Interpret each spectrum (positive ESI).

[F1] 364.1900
  [187.1445, 100] (C9H19N2O2+ (loss of C6H11NO3S))
  [86.0967, 27] (C5H12N+)
  [215.1394, 16] (C10H19N2O3+ (loss of C5H11NO2S))
  [101.0712, 16] (C4H9N2O+)
  [74.0604, 9] (C3H8NO+)
  [72.0812, 8] (C4H10N+)
  [70.0656, 6] (C4H8N+)
  [143.1175, 6] (C7H15N2O+)
  [150.0588, 6] (C5H12NO2S+)
  [104.0531, 5] (C4H10NS+)
  [142.1230, 4] (C8H16NO+)
  [84.0448, 4]
  [110.0712, 4]
  [56.0500, 3]
-> Tentatively Ile-Thr-Met, CCC(C)C(N)C(=O)NC(C(=O)NC(CCSC)C(=O)O)C(C)O or a related isomer (C15H29N3O5S, [M+H]+). Retention time: 105 s.

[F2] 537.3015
  [537.3026, 100] (precursor)
  [367.1959, 42] (C15H28N4NaO5+ (loss of C8H14N2O2))
  [466.2647, 28] (C20H37N5NaO6+ (loss of C3H5NO))
  [420.2583, 14] (C19H35N5NaO4+ (loss of C4H7NO3))
  [70.0655, 9] (C4H8N+)
  [86.0965, 9] (C5H12N+)
  [104.0529, 9]
  [72.0811, 5] (C4H10N+)
  [136.0762, 5] (C8H10NO+)
  [321.1915, 4]
  [120.0812, 4] (C8H10N+)
  [129.1026, 4] (C6H13N2O+)
  [268.1284, 4]
  [467.2678, 2]
-> Tentative composition C23H42N6NaO7+. A better scan would help confirm this. Retention time: 115 s.

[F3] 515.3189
  [72.0812, 100] (C4H10N+)
  [171.1495, 38] (C9H19N2O+)
  [199.1443, 30] (C10H19N2O2+)
  [228.1347, 27] (C10H18N3O3+)
  [327.2030, 21] (C15H27N4O4+ (loss of C8H16N2O3))
  [129.1025, 12] (C6H13N2O+)
  [70.0655, 10] (C4H8N+)
  [157.0974, 9] (C7H13N2O2+)
  [189.1237, 8] (C8H17N2O3+)
  [299.2068, 7]
  [183.1130, 7] (C9H15N2O2+)
  [398.2773, 6] (C19H36N5O4+ (loss of C4H7NO3))
  [317.1824, 6] (C13H25N4O5+ (loss of C10H18N2O2))
  [426.2720, 5] (C20H36N5O5+ (loss of C3H7NO2))
-> Likely formula C23H42N6O7 ([M+H]+, ion C23H43N6O7+). Likely class: Carboxylic acids and derivatives. Retention time: 114 s.
Candidates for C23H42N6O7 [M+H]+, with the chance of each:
0.13 CC(NC(=O)C(NC(=O)C(C)NC(=O)CNC(=O)C(NC(=O)C(N)C(C)C)C(C)C)C(C)C)C(=O)O (in silico)
0.87 not listed

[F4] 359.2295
  [86.0966, 100] (C5H12N+)
  [70.0656, 56] (C4H8N+)
  [72.0812, 38] (C4H10N+)
  [182.1292, 26] (C9H16N3O+ (loss of C7H15NO4))
  [183.1131, 24] (C9H15N2O2+ (loss of C7H16N2O3))
  [132.1020, 24] (C6H14NO2+)
  [129.1024, 23] (C6H13N2O+)
  [118.0864, 17] (C5H12NO2+)
  [197.1290, 17] (C10H17N2O2+ (loss of C6H14N2O3))
  [171.1134, 15] (C8H15N2O2+ (loss of C8H16N2O3))
  [203.1397, 12] (C9H19N2O3+ (loss of C7H12N2O2))
  [215.1398, 12] (C10H19N2O3+ (loss of C6H12N2O2))
  [200.1393, 11] (C9H18N3O2+ (loss of C7H13NO3))
  [199.1079, 11] (C9H15N2O3+ (loss of C7H16N2O2))
-> Tentatively Gln-Val-Leu, CC(C)CC(NC(=O)C(NC(=O)C(N)CCC(N)=O)C(C)C)C(=O)O or a related isomer (C16H30N4O5, [M+H]+). Retention time: 107 s.
Candidates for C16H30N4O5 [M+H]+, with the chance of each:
0.17 Gln-Val-Leu, CC(C)CC(NC(=O)C(NC(=O)C(N)CCC(N)=O)C(C)C)C(=O)O
0.10 Gln-Val-Ile, CCC(C)C(NC(=O)C(NC(=O)C(N)CCC(N)=O)C(C)C)C(=O)O
0.05 Gln-Leu-Val, CC(C)CC(NC(=O)C(N)CCC(N)=O)C(=O)NC(C(=O)O)C(C)C
0.68 not listed

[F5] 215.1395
  [70.0656, 100] (C4H8N+ (loss of C6H11NO3))
  [86.0967, 65] (C5H12N+ (loss of C5H7NO3))
  [72.0812, 63] (C4H10N+ (loss of C6H9NO3))
  [187.1445, 45] (C9H19N2O2+ (loss of CO))
  [74.0605, 31] (C3H8NO+ (loss of C7H11NO2))
  [101.0712, 27] (C4H9N2O+ (loss of C6H10O2))
  [215.1400, 23] (precursor)
  [141.1022, 21] (C7H13N2O+ (loss of C3H6O2))
  [127.0870, 21] (C6H11N2O+ (loss of C4H8O2))
  [169.0764, 15]
  [84.0447, 14] (C4H6NO+ (loss of C6H13NO2))
  [84.0810, 12] (C5H10N+ (loss of C5H9NO3))
  [169.0976, 11] (C8H13N2O2+ (loss of C2H6O))
  [142.1230, 11] (C8H16NO+ (loss of C2H3NO2))
-> Likely formula C10H18N2O3 ([M+H]+, ion C10H19N2O3+). Retention time: 105 s.
Candidates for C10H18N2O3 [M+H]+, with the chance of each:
0.12 CC(C)CC1NC(=O)C(C(C)O)NC1=O
0.05 3-butan-2-yl-6-(1-hydroxyethyl)piperazine-2,5-dione, CCC(C)C1NC(=O)C(C(C)O)NC1=O (in silico)
0.83 not listed

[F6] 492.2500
  [86.0967, 100] (C5H12N+)
  [104.0531, 55] (C4H10NS+)
  [113.0711, 47] (C5H9N2O+)
  [254.1507, 34] (C12H20N3O3+)
  [70.0654, 30] (C4H8N+)
  [197.1289, 28] (C10H17N2O2+)
  [189.0688, 27] (C7H13N2O2S+)
  [161.0746, 24] (C6H13N2OS+)
  [187.1446, 21] (C9H19N2O2+)
  [215.1398, 16] (C10H19N2O3+)
  [492.2442, 16] (precursor)
  [56.0500, 16] (C3H6N+)
  [142.1229, 16] (C8H16NO+)
  [327.2029, 15] (C15H27N4O4+ (loss of C5H11NO3S))
-> Tentative composition C20H38N5O7S+. Retention time: 110 s.

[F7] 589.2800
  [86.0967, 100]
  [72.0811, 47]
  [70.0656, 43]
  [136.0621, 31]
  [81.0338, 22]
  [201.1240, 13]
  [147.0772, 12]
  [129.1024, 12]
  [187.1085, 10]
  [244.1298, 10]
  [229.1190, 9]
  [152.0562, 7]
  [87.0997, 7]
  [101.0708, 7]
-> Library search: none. No confident formula. Small ions: 147.0772 C5H11N2O3+, 136.0621 C5H6N5+, 129.1024 C6H13N2O+, 101.0708 C4H9N2O+, 86.0967 C5H12N+, 81.0338 C5H5O+, 72.0811 C4H10N+, 70.0656 C4H8N+. Possible markers: 136.0621 (protonated adenine), 86.0967 (leucine or isoleucine immonium), 70.0656 (proline immonium). Retention time: 110 s.

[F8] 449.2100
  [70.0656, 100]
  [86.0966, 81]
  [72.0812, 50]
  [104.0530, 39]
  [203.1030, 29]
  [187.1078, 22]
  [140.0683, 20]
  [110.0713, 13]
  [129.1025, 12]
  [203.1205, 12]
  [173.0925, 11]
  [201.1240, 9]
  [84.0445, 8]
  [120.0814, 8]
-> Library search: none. No confident formula. Small ions: 173.0925 C7H13N2O3+, 129.1025 C6H13N2O+, 120.0814 C8H10N+, 110.0713 C5H8N3+, 86.0966 C5H12N+, 84.0445 C4H6NO+, 72.0812 C4H10N+, 70.0656 C4H8N+. Possible markers: 86.0966 (leucine or isoleucine immonium), 70.0656 (proline immonium). Retention time: 104 s.

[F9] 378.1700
  [70.0656, 100] (C4H8N+)
  [279.1344, 43] (C14H19N2O4+ (loss of CH9NO2S))
  [116.0708, 39] (C5H10NO2+)
  [104.0530, 38] (C4H10NS+)
  [120.0808, 27] (C8H10N+)
  [188.0732, 27]
  [86.0967, 23] (C5H12N+)
  [261.0911, 23] (C10H17N2O4S+ (loss of C5H11NO2))
  [72.0812, 22] (C4H10N+)
  [233.0957, 21] (C9H17N2O3S+ (loss of C6H11NO3))
  [229.1190, 13] (C10H17N2O4+ (loss of C5H11NO2S))
  [110.0715, 13] (C5H8N3+)
  [84.0811, 10] (C5H10N+)
  [169.1339, 10] (C9H17N2O+)
-> Likely formula C15H27N3O6S ([M+H]+, ion C15H28N3O6S+). A better scan would help confirm this. Retention time: 106 s.
Candidates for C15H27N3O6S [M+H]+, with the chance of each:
0.06 Ile-Asp-Met, CCC(C)C(N)C(=O)NC(CC(=O)O)C(=O)NC(CCSC)C(=O)O
0.04 Leu-Asp-Met, CSCCC(NC(=O)C(CC(=O)O)NC(=O)C(N)CC(C)C)C(=O)O
0.90 not listed

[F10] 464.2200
  [86.0966, 100] (C5H12N+)
  [202.0826, 18] (C7H12N3O4+)
  [315.1660, 17] (C13H23N4O5+ (loss of C5H11NO2S))
  [174.0877, 16] (C6H12N3O3+)
  [297.1558, 16] (C13H21N4O4+ (loss of C5H13NO3S))
  [184.0719, 12] (C7H10N3O3+)
  [157.0612, 11] (C6H9N2O3+)
  [150.0586, 10] (C5H12NO2S+)
  [173.1287, 10] (C8H17N2O2+)
  [263.1427, 9] (C11H23N2O3S+)
  [70.0656, 9] (C4H8N+)
  [156.0771, 8] (C6H10N3O2+)
  [238.1194, 7] (C11H16N3O3+)
  [87.0555, 6] (C3H7N2O+)
-> Likely formula C18H33N5O7S ([M+H]+, ion C18H34N5O7S+). Retention time: 115 s.
Candidates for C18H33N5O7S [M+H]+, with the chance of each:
0.10 CCC(C)C(NC(=O)C(CO)NC(=O)C(N)CC(N)=O)C(=O)NC(CCSC)C(=O)O (in silico)
0.06 CSCCC(NC(=O)C(CC(C)C)NC(=O)C(CO)NC(=O)C(N)CC(N)=O)C(=O)O (in silico)
0.84 not listed

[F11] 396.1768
  [136.0761, 100] (C8H10NO+)
  [86.0967, 35] (C5H12N+)
  [203.1034, 31] (C8H15N2O4+ (loss of C10H11NO3))
  [70.0657, 27] (C4H8N+)
  [251.1031, 27] (C12H15N2O4+ (loss of C6H11NO3))
  [72.0811, 26] (C4H10N+)
  [120.0811, 19] (C8H10N+)
  [231.0978, 17] (C9H15N2O5+ (loss of C9H11NO2))
  [233.0924, 15] (C12H13N2O3+ (loss of C6H13NO4))
  [279.0976, 15] (C13H15N2O5+ (loss of C5H11NO2))
  [110.0716, 14] (C5H8N3+)
  [74.0603, 12] (C3H8NO+)
  [84.0447, 12] (C4H6NO+)
  [140.0709, 12] (C7H10NO2+)
-> Tentatively Thr-Glu-Phe, CC(O)C(N)C(=O)NC(CCC(=O)O)C(=O)NC(Cc1ccccc1)C(=O)O or a related isomer (C18H25N3O7, [M+H]+). Retention time: 105 s.
Candidates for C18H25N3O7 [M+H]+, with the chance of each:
0.51 Thr-Glu-Phe, CC(O)C(N)C(=O)NC(CCC(=O)O)C(=O)NC(Cc1ccccc1)C(=O)O
0.06 Glu-Thr-Phe, CC(O)C(NC(=O)C(N)CCC(=O)O)C(=O)NC(Cc1ccccc1)C(=O)O
0.43 not listed

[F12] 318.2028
  [173.1288, 100] (C8H17N2O2+ (loss of C6H11NO3))
  [86.0967, 45] (C5H12N+)
  [159.1131, 31] (C7H15N2O2+ (loss of C7H13NO3))
  [201.1237, 19] (C9H17N2O3+ (loss of C5H11NO2))
  [72.0812, 15] (C4H10N+)
  [60.0449, 9] (C2H6NO+)
  [87.0556, 9] (C3H7N2O+)
  [128.1073, 7] (C7H14NO+ (loss of C7H14N2O4))
  [187.1084, 6] (C8H15N2O3+ (loss of C6H13NO2))
  [110.0714, 5] (C5H8N3+)
  [70.0656, 5] (C4H8N+)
  [188.0709, 4]
  [84.0811, 4] (C5H10N+)
  [129.1025, 4]
-> Tentatively Ser-Val-Leu, CC(C)CC(NC(=O)C(NC(=O)C(N)CO)C(C)C)C(=O)O or a related isomer (C14H27N3O5, [M+H]+). Likely class: Carboxylic acids and derivatives. Retention time: 104 s.
Candidates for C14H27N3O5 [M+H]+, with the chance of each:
0.20 Ser-Val-Ile, CCC(C)C(NC(=O)C(NC(=O)C(N)CO)C(C)C)C(=O)O
0.15 Ser-Val-Leu, CC(C)CC(NC(=O)C(NC(=O)C(N)CO)C(C)C)C(=O)O
0.07 Ser-Leu-Val, CC(C)CC(NC(=O)C(N)CO)C(=O)NC(C(=O)O)C(C)C
0.58 not listed

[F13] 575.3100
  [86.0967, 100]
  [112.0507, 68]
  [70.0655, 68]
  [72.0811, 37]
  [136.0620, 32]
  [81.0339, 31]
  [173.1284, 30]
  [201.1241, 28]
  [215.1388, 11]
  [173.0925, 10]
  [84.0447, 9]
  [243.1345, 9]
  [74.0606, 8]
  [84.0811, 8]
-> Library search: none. No confident formula. Small ions: 173.0925 C7H13N2O3+, 136.0620 C5H6N5+, 112.0507 C4H6N3O+, 86.0967 C5H12N+, 84.0811 C5H10N+, 84.0447 C4H6NO+, 81.0339 C5H5O+, 74.0606 C3H8NO+, 72.0811 C4H10N+, 70.0655 C4H8N+. Possible markers: 136.0620 (protonated adenine), 86.0967 (leucine or isoleucine immonium), 70.0655 (proline immonium). Retention time: 103 s.

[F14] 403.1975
  [86.0967, 100] (C5H12N+)
  [70.0656, 66] (C4H8N+)
  [125.0712, 34] (C6H9N2O+)
  [72.0812, 34] (C4H10N+)
  [159.0919, 23] (C10H11N2+)
  [129.1024, 22] (C6H13N2O+)
  [256.1456, 18] (C15H18N3O+ (loss of C5H9NO4))
  [284.1396, 17] (C16H18N3O2+ (loss of C4H9NO3))
  [229.1187, 13] (C10H17N2O4+ (loss of C10H10N2O))
  [110.0714, 12] (C5H8N3+)
  [183.1134, 11] (C9H15N2O2+)
  [136.0761, 9] (C8H10NO+)
  [157.0976, 8] (C7H13N2O2+)
  [172.0719, 8] (C6H10N3O3+)
-> Likely CC(O)C(NC(=O)C(Cc1c[nH]c2ccccc12)NC(=O)C1CCCN1)C(=O)O or a close isomer (C20H26N4O5, [M+H]+). Likely class: Carboxylic acids and derivatives. Retention time: 107 s.
Candidates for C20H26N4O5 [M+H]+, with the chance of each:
0.74 CC(O)C(NC(=O)C(Cc1c[nH]c2ccccc12)NC(=O)C1CCCN1)C(=O)O
0.26 not listed

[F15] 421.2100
  [86.0966, 100] (C5H12N+)
  [113.0711, 54] (C5H9N2O+)
  [70.0656, 33] (C4H8N+)
  [187.1446, 33] (C9H19N2O2+)
  [159.0920, 32] (C10H11N2+)
  [104.0529, 29] (C4H10NS+)
  [215.1398, 29] (C10H19N2O3+)
  [150.0587, 27] (C5H12NO2S+)
  [161.0743, 25] (C6H13N2OS+)
  [72.0811, 24] (C4H10N+)
  [233.1138, 21] (C9H17N2O5+ (loss of C8H16N2OS))
  [189.0696, 20]
  [207.0795, 20]
  [142.1234, 18] (C8H16NO+)
-> Tentative composition C17H33N4O6S+. Retention time: 114 s.

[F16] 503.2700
  [86.0967, 100] (C5H12N+)
  [199.1807, 33] (C11H23N2O+)
  [259.0926, 28] (C10H15N2O6+)
  [70.0656, 21] (C4H8N+)
  [84.0445, 17] (C4H6NO+)
  [72.0813, 16] (C4H10N+)
  [227.1760, 13] (C12H23N2O2+)
  [241.0821, 13] (C10H13N2O5+)
  [101.0708, 11] (C4H9N2O+)
  [129.1025, 10] (C6H13N2O+)
  [130.0502, 8] (C5H8NO3+)
  [215.1400, 8] (C10H19N2O3+)
  [243.1347, 7] (C11H19N2O4+)
  [277.1034, 6] (C10H17N2O7+)
-> Tentative composition C22H39N4O9+. Retention time: 112 s.
Candidates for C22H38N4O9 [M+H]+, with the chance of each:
0.14 CC(C)CC(N)C(=O)NC(CC(C)C)C(=O)NC(CCC(=O)O)C(=O)NC(CCC(=O)O)C(=O)O (in silico)
0.86 not listed

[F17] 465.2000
  [86.0965, 100] (C5H12N+)
  [70.0656, 87] (C4H8N+)
  [110.0715, 72] (C5H8N3+)
  [104.0529, 50] (C4H10NS+)
  [72.0812, 40] (C4H10N+)
  [159.1139, 39] (C7H15N2O2+)
  [201.1240, 34] (C9H17N2O3+)
  [251.1507, 31] (C12H19N4O2+)
  [120.0812, 31] (C8H10N+)
  [209.1401, 27] (C10H17N4O+)
  [261.0905, 26] (C10H17N2O4S+)
  [237.1352, 24] (C11H17N4O2+)
  [223.1565, 24] (C11H19N4O+)
  [187.1084, 23] (C8H15N2O3+)
-> Tentative composition C18H33N4O8S+. A better scan would help confirm this. Retention time: 113 s.
Candidates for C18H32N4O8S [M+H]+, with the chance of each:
0.11 CSCCC(NC(=O)C(CCC(=O)O)NC(=O)C(NC(=O)C(N)CO)C(C)C)C(=O)O (in silico)
0.89 not listed

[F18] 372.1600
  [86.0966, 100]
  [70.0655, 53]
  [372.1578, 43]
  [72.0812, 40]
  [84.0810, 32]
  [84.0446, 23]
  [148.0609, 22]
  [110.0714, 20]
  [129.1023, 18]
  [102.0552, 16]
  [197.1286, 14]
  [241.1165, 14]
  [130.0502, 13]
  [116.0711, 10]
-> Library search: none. No confident formula. Small ions: 148.0609 C5H10NO4+, 130.0502 C5H8NO3+, 129.1023 C6H13N2O+, 116.0711 C5H10NO2+, 110.0714 C5H8N3+, 102.0552 C4H8NO2+, 86.0966 C5H12N+, 84.0810 C5H10N+, 84.0446 C4H6NO+, 72.0812 C4H10N+, 70.0655 C4H8N+. Possible markers: 110.0714 (histidine immonium), 86.0966 (leucine or isoleucine immonium), 84.0810 (lysine or pipecolate immonium). Retention time: 113 s.

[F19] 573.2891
  [70.0656, 100] (C4H8N+)
  [173.0925, 73] (C7H13N2O3+)
  [86.0966, 66] (C5H12N+)
  [217.0826, 65] (C8H13N2O5+)
  [288.1186, 53] (C11H18N3O6+)
  [189.0870, 17] (C7H13N2O4+)
  [72.0810, 13] (C4H10N+)
  [129.1024, 7] (C6H13N2O+)
  [187.1083, 7] (C8H15N2O3+)
  [157.1342, 6] (C8H17N2O+)
  [213.0878, 6]
  [74.0603, 6] (C3H8NO+)
  [84.0448, 6] (C4H6NO+)
  [231.0966, 6]
-> Tentative composition C24H41N6O10+. Retention time: 113 s.

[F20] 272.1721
  [70.0656, 100] (C4H8N+)
  [272.1715, 98] (precursor)
  [175.1194, 97] (C6H15N4O2+ (loss of C5H7NO))
  [86.0966, 64] (C5H12N+ (loss of C6H10N4O3))
  [72.0812, 38] (C4H10N+)
  [84.0812, 25] (C5H10N+ (loss of C6H12N4O3))
  [129.1024, 21] (C6H13N2O+ (loss of C5H9N3O2))
  [116.0708, 18] (C5H10NO2+ (loss of C6H12N4O))
  [120.0811, 16] (C8H10N+ (loss of C3H12N4O3))
  [158.0933, 15] (C6H12N3O2+ (loss of C5H10N2O))
  [110.0715, 14] (C5H8N3+ (loss of C6H14N2O3))
  [84.0446, 13] (C4H6NO+ (loss of C7H16N4O2))
  [140.0821, 7] (C6H10N3O+ (loss of C5H12N2O2))
  [112.0875, 7] (C5H10N3+ (loss of C6H12N2O3))
-> Tentatively Prolylarginine, N=C(N)NCCCC(NC(=O)C1CCCN1)C(=O)O or a related isomer (C11H21N5O3, [M+H]+). A better scan would help confirm this. Retention time: 111 s.
Candidates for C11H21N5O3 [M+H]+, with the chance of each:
0.45 Prolylarginine, N=C(N)NCCCC(NC(=O)C1CCCN1)C(=O)O
0.55 not listed

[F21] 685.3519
  [156.0771, 100] (C6H10N3O2+)
  [110.0715, 57] (C5H8N3+)
  [173.1286, 37] (C8H17N2O2+)
  [201.1236, 18] (C9H17N2O3+)
  [86.0967, 17] (C5H12N+)
  [70.0656, 15] (C4H8N+)
  [685.3448, 12] (precursor)
  [269.1608, 12]
  [136.0761, 12] (C8H10NO+)
  [270.1457, 7]
  [217.0825, 7] (C8H13N2O5+)
  [87.0553, 4] (C3H7N2O+)
  [102.0552, 4] (C4H8NO2+)
  [288.1565, 4]
-> Likely formula C29H48N8O11 ([M+H]+, ion C29H49N8O11+). Retention time: 115 s.

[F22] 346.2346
  [86.0966, 100] (C5H12N+)
  [199.1807, 34] (C11H23N2O+ (loss of C5H9NO4))
  [72.0812, 20] (C4H10N+)
  [70.0656, 15] (C4H8N+)
  [215.1396, 13] (C10H19N2O3+ (loss of C6H13NO2))
  [186.1239, 9] (C8H16N3O2+ (loss of C8H16O3))
  [227.1762, 7] (C12H23N2O2+ (loss of C4H9NO3))
  [110.0716, 7] (C5H8N3+)
  [84.0810, 6] (C5H10N+)
  [129.1023, 6] (C6H13N2O+)
  [84.0447, 4] (C4H6NO+)
  [104.0531, 4]
  [233.1498, 4]
  [141.1022, 3]
-> Tentatively Leu-Leu-Thr, CC(C)CC(N)C(=O)NC(CC(C)C)C(=O)NC(C(=O)O)C(C)O or a related isomer (C16H31N3O5, [M+H]+). Likely class: Polypeptides. Retention time: 112 s.

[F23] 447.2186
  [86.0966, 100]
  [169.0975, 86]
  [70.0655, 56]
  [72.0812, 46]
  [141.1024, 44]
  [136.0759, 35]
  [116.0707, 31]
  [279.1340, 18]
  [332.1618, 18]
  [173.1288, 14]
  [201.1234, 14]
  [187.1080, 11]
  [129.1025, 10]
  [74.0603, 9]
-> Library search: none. No confident formula. Small ions: 173.1288 C8H17N2O2+, 169.0975 C8H13N2O2+, 141.1024 C7H13N2O+, 136.0759 C8H10NO+, 129.1025 C6H13N2O+, 116.0707 C5H10NO2+, 86.0966 C5H12N+, 74.0603 C3H8NO+, 72.0812 C4H10N+, 70.0655 C4H8N+. Possible markers: 136.0759 (tyrosine immonium), 86.0966 (leucine or isoleucine immonium), 70.0655 (proline immonium). Retention time: 116 s.

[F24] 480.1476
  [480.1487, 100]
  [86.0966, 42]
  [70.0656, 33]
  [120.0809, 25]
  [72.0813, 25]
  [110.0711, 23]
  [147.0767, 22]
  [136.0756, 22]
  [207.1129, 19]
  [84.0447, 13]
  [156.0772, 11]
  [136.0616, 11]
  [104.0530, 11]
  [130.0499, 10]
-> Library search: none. No confident formula. Small ions: 156.0772 C6H10N3O2+, 147.0767 C5H11N2O3+, 136.0756 C8H10NO+, 130.0499 C5H8NO3+, 120.0809 C8H10N+, 110.0711 C5H8N3+, 86.0966 C5H12N+, 84.0447 C4H6NO+, 72.0813 C4H10N+, 70.0656 C4H8N+. Possible markers: 136.0756 (tyrosine immonium), 120.0809 (phenylalanine immonium), 110.0711 (histidine immonium). Retention time: 113 s.

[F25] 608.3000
  [152.0571, 100] (C5H6N5O+)
  [136.0619, 42] (C5H6N5+)
  [81.0339, 38] (C5H5O+)
  [86.0966, 29] (C5H12N+)
  [72.0813, 23] (C4H10N+)
  [608.3036, 21] (precursor)
  [120.0811, 11] (C8H10N+)
  [159.0775, 10]
  [216.0887, 10] (C10H10N5O+)
  [74.0605, 9] (C3H8NO+)
  [171.0774, 8]
  [242.1150, 7]
  [70.0656, 7] (C4H8N+)
  [270.1451, 6]
-> Tentative composition C25H43N7NaO9+. Another ion of the same compound would help confirm this. Retention time: 109 s.

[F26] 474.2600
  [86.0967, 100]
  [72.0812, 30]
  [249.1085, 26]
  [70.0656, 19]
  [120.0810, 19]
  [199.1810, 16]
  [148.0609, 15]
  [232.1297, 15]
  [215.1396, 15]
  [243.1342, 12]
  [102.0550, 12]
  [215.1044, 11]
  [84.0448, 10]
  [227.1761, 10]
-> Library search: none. Formula candidates: C25H36N3O6+ (96% of fragment height). Small ions: 148.0609 C5H10NO4+, 120.0810 C8H10N+, 102.0550 C4H8NO2+, 86.0967 C5H12N+, 84.0448 C4H6NO+, 72.0812 C4H10N+, 70.0656 C4H8N+. Possible markers: 120.0810 (phenylalanine immonium), 86.0967 (leucine or isoleucine immonium), 70.0656 (proline immonium). Retention time: 108 s.

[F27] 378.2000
  [70.0656, 100] (C4H8N+)
  [279.1343, 49] (C14H19N2O4+ (loss of C3H10NNaO))
  [116.0708, 34] (C5H10NO2+)
  [72.0811, 21] (C4H10N+)
  [120.0810, 20] (C8H10N+)
  [86.0968, 20] (C5H12N+)
  [188.0724, 19]
  [104.0531, 17]
  [233.0958, 12]
  [136.0760, 11] (C8H10NO+)
  [169.1339, 9] (C9H17N2O+)
  [110.0714, 9] (C5H8N3+)
  [197.1284, 9] (C10H17N2O2+ (loss of C7H12NNaO3))
  [261.0906, 9]
-> Tentative composition C17H29N3NaO5+. Another ion of the same compound would help confirm this. Retention time: 105 s.

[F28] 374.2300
  [86.0966, 100] (C5H12N+)
  [199.1807, 31] (C11H23N2O+ (loss of C6H9NO5))
  [227.1758, 13] (C12H23N2O2+ (loss of C5H9NO4))
  [72.0812, 12] (C4H10N+)
  [129.1025, 9] (C6H13N2O+)
  [84.0810, 8] (C5H10N+)
  [70.0656, 7] (C4H8N+)
  [148.0607, 6] (C5H10NO4+)
  [147.1132, 6] (C6H15N2O2+)
  [261.1442, 4] (C11H21N2O5+ (loss of C6H11NO))
  [130.0867, 4] (C6H12NO2+)
  [87.1001, 4]
  [204.1346, 3]
  [143.1180, 3]
-> Tentatively Ile-Ile-Glu, CCC(C)C(N)C(=O)NC(C(=O)NC(CCC(=O)O)C(=O)O)C(C)CC or a related isomer (C17H31N3O6, [M+H]+). Retention time: 111 s.
Candidates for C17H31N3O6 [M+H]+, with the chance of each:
0.16 Ile-Ile-Glu, CCC(C)C(N)C(=O)NC(C(=O)NC(CCC(=O)O)C(=O)O)C(C)CC
0.10 Leu-Leu-Glu, CC(C)CC(N)C(=O)NC(CC(C)C)C(=O)NC(CCC(=O)O)C(=O)O
0.07 Ile-Leu-Glu, CCC(C)C(N)C(=O)NC(CC(C)C)C(=O)NC(CCC(=O)O)C(=O)O
0.05 Leu-Ile-Glu, CCC(C)C(NC(=O)C(N)CC(C)C)C(=O)NC(CCC(=O)O)C(=O)O
0.62 not listed

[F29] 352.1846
  [308.1586, 100] (C13H23N3NaO4+ (loss of C2H4O))
  [86.0967, 31] (C5H12N+)
  [352.1850, 29] (precursor)
  [72.0812, 23] (C4H10N+)
  [70.0655, 22] (C4H8N+)
  [110.0714, 17] (C5H8N3+)
  [136.0763, 14] (C8H10NO+)
  [251.1375, 13] (C11H20N2NaO3+ (loss of C4H7NO2))
  [84.0810, 11] (C5H10N+)
  [84.0447, 10] (C4H6NO+)
  [129.1024, 9] (C6H13N2O+)
  [309.1614, 8]
  [120.0809, 8] (C8H10N+)
  [102.0552, 4]
-> Tentative composition C15H27N3NaO5+. Retention time: 103 s.

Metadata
Organism or sample type: Mus musculus
Instrument: Q Exactive
Preparation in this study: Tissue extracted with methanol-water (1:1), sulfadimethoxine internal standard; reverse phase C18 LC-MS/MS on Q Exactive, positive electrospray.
Extract: methanol-water (1:1)
Method: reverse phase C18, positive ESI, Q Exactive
Project: ABX 3D Mouse Plates 1-16
